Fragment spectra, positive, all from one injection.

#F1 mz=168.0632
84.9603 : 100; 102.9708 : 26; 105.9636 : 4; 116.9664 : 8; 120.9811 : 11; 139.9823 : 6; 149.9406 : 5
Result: Composition C6H11NNaO3+; not identified further. Another ion of the same compound would help confirm this. Much of the strong signal is not assigned to this ion. RT 274 s.

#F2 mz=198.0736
52.9351 : 2; 56.9767 : 2; 83.0110 : 17 "C2H4NaO2+"; 84.9602 : 2; 92.0475 : 21 "C4H7NNa+"; 93.0554 : 5 "C3H9O3+"; 114.0915 : 4 "C6H12NO+ loss of CHNaO3"; 136.0371 : 14 "C5H7NNaO2+ loss of C2H6O2"; 153.9803 : 8; 166.0474 : 10 "C6H9NNaO3+ loss of CH4O"; 174.9851 : 22; 175.9625 : 3; 198.0738 : 100 "C7H13NNaO4+ (precursor)"
Result: Ion C7H13NNaO4+, likely [M+Na]+ of C7H13NO4; structure open. Likely class: Carboxylic acids and derivatives. Another ion of the same compound would help confirm this. RT 274 s.

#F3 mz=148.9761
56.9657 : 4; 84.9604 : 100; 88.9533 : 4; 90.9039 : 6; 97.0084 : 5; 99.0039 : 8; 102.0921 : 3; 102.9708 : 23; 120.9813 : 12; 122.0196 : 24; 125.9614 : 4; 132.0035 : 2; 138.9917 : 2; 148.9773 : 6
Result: Reads as inorganic or metal-containing ion. RT 276 s.

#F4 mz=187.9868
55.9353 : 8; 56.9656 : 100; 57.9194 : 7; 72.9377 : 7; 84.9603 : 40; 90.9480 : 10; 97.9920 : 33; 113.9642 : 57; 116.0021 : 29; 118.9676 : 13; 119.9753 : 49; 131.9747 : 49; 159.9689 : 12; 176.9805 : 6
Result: Reads as inorganic or metal-containing ion. RT 278 s.

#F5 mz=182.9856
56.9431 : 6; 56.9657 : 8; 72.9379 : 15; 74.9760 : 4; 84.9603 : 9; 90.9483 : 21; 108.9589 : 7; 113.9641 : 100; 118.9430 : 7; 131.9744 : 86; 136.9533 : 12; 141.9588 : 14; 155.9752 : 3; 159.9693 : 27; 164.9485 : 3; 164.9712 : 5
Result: Reads as inorganic or metal-containing ion. RT 279 s.

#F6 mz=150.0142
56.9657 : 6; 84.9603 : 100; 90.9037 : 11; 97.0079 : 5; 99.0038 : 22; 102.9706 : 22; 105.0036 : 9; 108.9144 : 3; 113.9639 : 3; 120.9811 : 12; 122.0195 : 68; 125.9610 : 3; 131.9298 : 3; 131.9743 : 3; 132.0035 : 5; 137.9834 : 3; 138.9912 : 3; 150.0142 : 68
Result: Reads as inorganic or metal-containing ion. RT 280 s.

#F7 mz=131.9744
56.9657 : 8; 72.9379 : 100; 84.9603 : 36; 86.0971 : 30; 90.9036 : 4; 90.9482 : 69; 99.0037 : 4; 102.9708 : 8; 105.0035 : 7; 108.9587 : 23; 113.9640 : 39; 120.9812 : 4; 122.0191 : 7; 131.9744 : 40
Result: Reads as inorganic or metal-containing ion. RT 281 s.

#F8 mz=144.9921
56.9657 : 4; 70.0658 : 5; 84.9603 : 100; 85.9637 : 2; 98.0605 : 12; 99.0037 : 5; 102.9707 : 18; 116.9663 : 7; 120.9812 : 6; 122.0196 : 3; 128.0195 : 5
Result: Reads as inorganic or metal-containing ion. RT 281 s.

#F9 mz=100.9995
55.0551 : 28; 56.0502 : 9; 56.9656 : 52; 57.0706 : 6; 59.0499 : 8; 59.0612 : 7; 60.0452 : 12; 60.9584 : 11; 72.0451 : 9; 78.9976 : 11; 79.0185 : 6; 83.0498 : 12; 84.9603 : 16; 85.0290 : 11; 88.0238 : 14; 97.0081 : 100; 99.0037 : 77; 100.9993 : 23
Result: Not annotated. RT 281 s.

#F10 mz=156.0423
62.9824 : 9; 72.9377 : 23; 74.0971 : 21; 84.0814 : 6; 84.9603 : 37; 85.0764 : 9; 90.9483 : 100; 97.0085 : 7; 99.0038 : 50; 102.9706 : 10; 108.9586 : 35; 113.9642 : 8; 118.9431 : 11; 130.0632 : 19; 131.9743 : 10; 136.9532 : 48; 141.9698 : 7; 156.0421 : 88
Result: Composition C5H11KNO2+; not identified further. Another ion of the same compound would help confirm this. Much of the strong signal is not assigned to this ion. RT 282 s.

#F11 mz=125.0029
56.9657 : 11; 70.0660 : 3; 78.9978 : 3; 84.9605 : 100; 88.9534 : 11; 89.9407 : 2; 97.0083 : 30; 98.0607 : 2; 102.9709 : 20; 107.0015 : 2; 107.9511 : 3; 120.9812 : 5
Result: Reads as inorganic or metal-containing ion. RT 282 s.

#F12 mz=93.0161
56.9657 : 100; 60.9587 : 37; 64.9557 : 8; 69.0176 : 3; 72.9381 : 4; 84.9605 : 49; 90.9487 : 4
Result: Reads as inorganic or metal-containing ion. RT 282 s.

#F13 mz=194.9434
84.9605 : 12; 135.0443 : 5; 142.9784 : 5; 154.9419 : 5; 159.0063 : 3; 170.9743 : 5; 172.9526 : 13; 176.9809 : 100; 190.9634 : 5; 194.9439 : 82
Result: Reads as inorganic or metal-containing ion. RT 284 s.

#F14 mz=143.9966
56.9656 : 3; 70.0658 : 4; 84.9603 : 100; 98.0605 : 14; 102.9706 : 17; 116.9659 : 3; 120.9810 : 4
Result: Probably not a sample metabolite as such: calcium adduct ion, CaC4H5N2Na+. RT 284 s.

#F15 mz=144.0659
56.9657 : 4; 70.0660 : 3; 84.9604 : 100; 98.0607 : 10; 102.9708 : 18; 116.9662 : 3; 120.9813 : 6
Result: Composition C6H10NO3+; not identified further. Much of the strong signal is not assigned to this ion. RT 286 s.

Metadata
Organism: Equus caballus
This injection: material: blood plasma; health: equine metabolic syndrome (EMS treated group); method: dd-MS2 acquisition
Study: Metabolomics Workbench ST000244 - GNPS - Metabolomic Diagnosis in Horse
MassIVE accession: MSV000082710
